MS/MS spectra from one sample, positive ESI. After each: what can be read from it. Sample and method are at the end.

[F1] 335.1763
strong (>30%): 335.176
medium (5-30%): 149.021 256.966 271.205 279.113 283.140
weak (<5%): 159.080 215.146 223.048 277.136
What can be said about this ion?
No annotation. Eluted at 127 s.

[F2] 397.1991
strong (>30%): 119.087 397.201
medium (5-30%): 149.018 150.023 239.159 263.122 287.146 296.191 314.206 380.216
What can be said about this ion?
Ion C24H29O5+, likely [M+H]+ of C24H28O5; structure open. A better scan would help confirm this. Eluted at 129 s.
Possible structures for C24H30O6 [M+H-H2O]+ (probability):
  Dimethyldibenzylidene sorbitol, Cc1ccc(C2OC3COC(c4ccc(C)c(C)c4)OC3C(C(O)CO)O2)cc1C, p=0.17
  Cc1ccc(C)c(C2OC3COC(c4cc(C)ccc4C)OC3C(C(O)CO)O2)c1, p=0.04
  not listed, p=0.79

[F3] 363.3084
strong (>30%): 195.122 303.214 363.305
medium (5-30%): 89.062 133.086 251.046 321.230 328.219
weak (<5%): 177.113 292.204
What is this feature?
Ion formula probably C20H43O5+. A better scan would help confirm this. Much of the strong signal is not assigned to this ion. Eluted at 112 s.

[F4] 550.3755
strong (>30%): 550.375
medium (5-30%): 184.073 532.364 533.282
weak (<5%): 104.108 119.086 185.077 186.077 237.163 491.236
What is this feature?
Ion formula probably C28H55NO7P+. What was isolated is the M+2 isotope of that ion. Eluted at 123 s.

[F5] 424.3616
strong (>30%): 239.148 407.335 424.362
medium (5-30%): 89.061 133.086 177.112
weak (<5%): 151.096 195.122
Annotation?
Precursor loses NH3 to 407.335. Main product ions: 407.335 C22H47O6+, 239.148 C10H23O6+. [M+NH4]+ of C22H46O6; probably Laureth-5, CCCCCCCCCCCCOCCOCCOCCOCCOCCO or a near isomer. Eluted at 107 s.
Possible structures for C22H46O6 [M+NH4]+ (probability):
  Laureth-5, CCCCCCCCCCCCOCCOCCOCCOCCOCCO, p=0.78
  CCCCCCCCCCC(C)OCCOCCOCCOCCOCCO, p=0.04
  not listed, p=0.18

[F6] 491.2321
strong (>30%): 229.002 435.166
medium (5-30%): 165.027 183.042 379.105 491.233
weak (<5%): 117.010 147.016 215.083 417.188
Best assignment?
Ion formula probably C23H41O7P2+. Eluted at 115 s.

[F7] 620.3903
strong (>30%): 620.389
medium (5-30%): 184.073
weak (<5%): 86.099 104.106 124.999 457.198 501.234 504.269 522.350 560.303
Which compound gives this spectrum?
Ion formula probably C31H59NO9P+. Likely class: Glycerophospholipids. Eluted at 110 s.

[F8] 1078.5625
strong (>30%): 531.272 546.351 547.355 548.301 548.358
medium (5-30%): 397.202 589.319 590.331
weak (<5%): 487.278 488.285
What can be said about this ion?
Ion formula probably C66H80NO12+. Another ion of the same compound would help confirm this. Much of the strong signal is not assigned to this ion. Eluted at 134 s.

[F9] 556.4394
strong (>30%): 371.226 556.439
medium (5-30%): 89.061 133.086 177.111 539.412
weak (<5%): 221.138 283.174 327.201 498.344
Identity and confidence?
[M+NH4]+ of C28H58O9; probably Octaethylene glycol monododecyl ether, CCCCCCCCCCCCOCCOCCOCCOCCOCCOCCOCCOCCO or a near isomer. Eluted at 97 s.
Possible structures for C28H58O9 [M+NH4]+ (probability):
  Octaethylene glycol monododecyl ether, CCCCCCCCCCCCOCCOCCOCCOCCOCCOCCOCCOCCO, p=0.71
  not listed, p=0.29

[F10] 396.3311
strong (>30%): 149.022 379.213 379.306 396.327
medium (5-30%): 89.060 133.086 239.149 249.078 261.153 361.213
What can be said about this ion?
Precursor loses NH3 to 379.306. Small ions: 133.086 C6H13O3+, 89.060 C4H9O2+. Eluted at 71 s.

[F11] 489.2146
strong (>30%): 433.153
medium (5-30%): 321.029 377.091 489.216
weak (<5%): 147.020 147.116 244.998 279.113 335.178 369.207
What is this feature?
Precursor loses C4H8 to 433.153. Ion formula probably C23H39O7P2+. Another ion of the same compound would help confirm this. Eluted at 125 s.

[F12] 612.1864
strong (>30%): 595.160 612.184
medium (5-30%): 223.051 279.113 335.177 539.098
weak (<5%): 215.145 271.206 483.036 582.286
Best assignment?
Precursor loses NH3 to 595.160. Ranked ion formulas (unconfirmed): C22H34N3O17+ 0.68. Eluted at 73 s.

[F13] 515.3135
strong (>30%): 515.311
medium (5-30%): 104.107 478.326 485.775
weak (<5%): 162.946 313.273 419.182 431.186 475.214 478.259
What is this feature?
Small ions: 104.107 C5H14NO+. Eluted at 97 s.

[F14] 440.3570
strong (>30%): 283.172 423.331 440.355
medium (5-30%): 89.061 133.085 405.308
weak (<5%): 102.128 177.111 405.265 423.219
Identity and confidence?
Precursor loses NH3 to 423.331. Ion C22H50NO7+, likely [M+NH4]+ of C22H46O7; structure open. A better scan would help confirm this. Eluted at 69 s.
Possible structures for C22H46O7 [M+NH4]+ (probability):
  CCCCCCCCCCOCCOCCOCCOCCOCCOCCO, p=0.39
  CC(C)CCCCCCCOCCOCCOCCOCCOCCOCCO, p=0.04
  CCC(C)CCCCCCOCCOCCOCCOCCOCCOCCO (in silico), p=0.03
  not listed, p=0.54

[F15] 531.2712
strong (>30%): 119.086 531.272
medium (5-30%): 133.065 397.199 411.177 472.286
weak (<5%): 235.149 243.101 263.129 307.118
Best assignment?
Ion formula probably C33H39O6+. Another ion of the same compound would help confirm this. Eluted at 125 s.

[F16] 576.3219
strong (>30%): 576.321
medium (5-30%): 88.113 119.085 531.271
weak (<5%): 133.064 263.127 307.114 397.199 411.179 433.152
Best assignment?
Small ions: 119.085 C9H11+, 88.113 C5H14N+. Ranked ion formulas (unconfirmed): C26H52NNaO9P+ 0.26. Eluted at 129 s.

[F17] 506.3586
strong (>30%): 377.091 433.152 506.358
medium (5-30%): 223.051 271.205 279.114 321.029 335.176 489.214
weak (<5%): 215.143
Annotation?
Ion formula probably C26H53NO6P+. Much of the strong signal is not assigned to this ion. Eluted at 125 s.

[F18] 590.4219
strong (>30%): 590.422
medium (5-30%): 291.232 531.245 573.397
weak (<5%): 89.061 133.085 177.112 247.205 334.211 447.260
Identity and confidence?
Precursor loses NH3 to 573.397. Fragment formulas: 573.397 C31H57O9+, 447.260 C22H39O9+, 291.232 C19H31O2+. [M+NH4]+ of C31H56O9; a weak lead is CCCCCCCCCc1ccc(OCCOCCOCCOCCOCCOCCOCCOCCO)cc1 or something close to it. Eluted at 88 s.
Possible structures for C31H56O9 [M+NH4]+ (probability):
  CCCCCCCCCc1ccc(OCCOCCOCCOCCOCCOCCOCCOCCO)cc1, p=0.43
  CCCCCCC(C)(C)c1ccc(OCCOCCOCCOCCOCCOCCOCCOCCO)cc1, p=0.11
  CCCCC(CCCC)c1ccc(OCCOCCOCCOCCOCCOCCOCCOCCO)cc1, p=0.04
  CCC(C)CCC(CC)c1ccc(OCCOCCOCCOCCOCCOCCOCCOCCO)cc1, p=0.04
  not listed, p=0.38

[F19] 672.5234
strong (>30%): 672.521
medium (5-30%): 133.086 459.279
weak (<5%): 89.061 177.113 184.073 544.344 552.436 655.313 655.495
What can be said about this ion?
Fragments: 655.495 C34H71O11+, 459.279 C20H43O11+, 177.113 C8H17O4+, 133.086 C6H13O3+. Ion C34H74NO11+, likely [M+NH4]+ of C34H70O11; structure open. Eluted at 136 s.
Possible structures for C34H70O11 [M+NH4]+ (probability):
  CCCCCCCCCCCCCCOCCOCCOCCOCCOCCOCCOCCOCCOCCOCCO, p=0.35
  CCCCCCCCCCCCC(C)OCCOCCOCCOCCOCCOCCOCCOCCOCCOCCO (in silico), p=0.05
  not listed, p=0.60

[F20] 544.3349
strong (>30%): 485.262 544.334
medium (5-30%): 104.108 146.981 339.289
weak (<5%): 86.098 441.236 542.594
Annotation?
Precursor loses C3H9N to 485.262. Ion C26H52NNaO7P+, likely [M+Na]+ of C26H52NO7P; structure open. A better scan would help confirm this. Eluted at 110 s.

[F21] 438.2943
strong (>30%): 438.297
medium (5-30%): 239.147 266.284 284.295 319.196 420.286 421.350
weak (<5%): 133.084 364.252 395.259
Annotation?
Precursor loses H2O to 420.286. Likely the lipid LPE O-16:1 (C21H44NO6P, [M+H]+). A better scan would help confirm this. Eluted at 119 s.

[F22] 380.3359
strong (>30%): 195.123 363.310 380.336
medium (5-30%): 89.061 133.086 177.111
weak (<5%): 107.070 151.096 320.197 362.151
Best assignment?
Precursor loses NH3 to 363.310. [M+NH4]+ of C20H42O5; probably 3,6,9,12-Tetraoxatetracosan-1-ol, CCCCCCCCCCCCOCCOCCOCCOCCO or a near isomer. Likely class: Organooxygen compounds. Eluted at 109 s.
Possible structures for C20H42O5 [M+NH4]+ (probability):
  3,6,9,12-Tetraoxatetracosan-1-ol, CCCCCCCCCCCCOCCOCCOCCOCCO, p=0.79
  2-[2-[2-[2-(3-methylundecoxy)ethoxy]ethoxy]ethoxy]ethanol, CCCCCCCCC(C)CCOCCOCCOCCOCCO, p=0.04
  not listed, p=0.17

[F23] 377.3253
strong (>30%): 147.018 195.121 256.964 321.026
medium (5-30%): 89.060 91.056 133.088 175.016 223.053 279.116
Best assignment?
Ion formula probably C21H45O5+. Eluted at 132 s.

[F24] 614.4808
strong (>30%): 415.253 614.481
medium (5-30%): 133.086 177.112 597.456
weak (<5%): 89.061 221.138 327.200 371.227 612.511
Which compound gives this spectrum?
Precursor loses NH3 to 597.456. Assigned ions: 415.253 C18H39O10+, 177.112 C8H17O4+, 133.086 C6H13O3+. Ion C31H68NO10+, likely [M+NH4]+ of C31H64O10; structure open. Eluted at 113 s.
Possible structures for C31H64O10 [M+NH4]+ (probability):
  CCCCCCCCCCCCCOCCOCCOCCOCCOCCOCCOCCOCCOCCO, p=0.05
  CCCCCCCC(CCCCC)OCCOCCOCCOCCOCCOCCOCCOCCOCCO, p=0.05
  CCCCCCCCCCCC(C)OCCOCCOCCOCCOCCOCCOCCOCCOCCO (in silico), p=0.03
  not listed, p=0.87

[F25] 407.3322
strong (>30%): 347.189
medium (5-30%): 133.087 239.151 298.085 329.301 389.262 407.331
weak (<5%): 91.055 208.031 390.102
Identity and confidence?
Ion formula probably C22H47O6+. A better scan would help confirm this. Much of the strong signal is not assigned to this ion. Eluted at 107 s.

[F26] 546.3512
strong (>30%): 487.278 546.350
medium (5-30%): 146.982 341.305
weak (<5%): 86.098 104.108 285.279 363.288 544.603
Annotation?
Precursor loses C3H9N to 487.278. Likely the lipid LPC 18:0 (C26H54NO7P, [M+Na]+). Eluted at 135 s.

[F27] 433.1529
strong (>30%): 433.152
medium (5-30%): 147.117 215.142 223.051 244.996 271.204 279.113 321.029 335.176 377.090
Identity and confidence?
Precursor loses H3PO4 to 335.176. Small ions: 147.117 C11H15+. Eluted at 130 s.

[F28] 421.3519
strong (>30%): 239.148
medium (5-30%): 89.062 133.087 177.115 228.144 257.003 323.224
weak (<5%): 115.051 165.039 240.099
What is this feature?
Ion C23H49O6+, likely [M+H]+ of C23H48O6; structure open. Likely class: Organooxygen compounds. A better scan would help confirm this. Eluted at 129 s.
Possible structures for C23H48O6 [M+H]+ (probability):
  CCCCCCCCCCCC(C)OCCOCCOCCOCCOCCO (in silico), p=0.09
  2-[2-[2-[2-(2-tridecoxyethoxy)ethoxy]ethoxy]ethoxy]ethanol, CCCCCCCCCCCCCOCCOCCOCCOCCOCCO, p=0.07
  CCCCCCCCCC(CCC)OCCOCCOCCOCCOCCO, p=0.06
  not listed, p=0.78

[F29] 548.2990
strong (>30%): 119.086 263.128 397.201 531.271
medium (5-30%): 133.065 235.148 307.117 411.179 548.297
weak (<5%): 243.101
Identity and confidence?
Ion C33H42NO6+, likely [M+NH4]+ of C33H38O6; structure open. Eluted at 131 s.

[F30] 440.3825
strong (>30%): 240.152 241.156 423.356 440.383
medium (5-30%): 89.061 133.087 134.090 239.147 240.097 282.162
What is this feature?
Precursor loses NH3 to 423.356. Ion formula probably C23H52NO6+. What was isolated is the M+2 isotope of that ion. Eluted at 130 s.

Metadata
Source: Rattus norvegicus
Material: plasma
Treatment: ad libitum feeding
Genotype: low capacity runner
Method: reversed phase LC-QTOF
Feeding state: Fast
Time: 52 weeks of diet
Data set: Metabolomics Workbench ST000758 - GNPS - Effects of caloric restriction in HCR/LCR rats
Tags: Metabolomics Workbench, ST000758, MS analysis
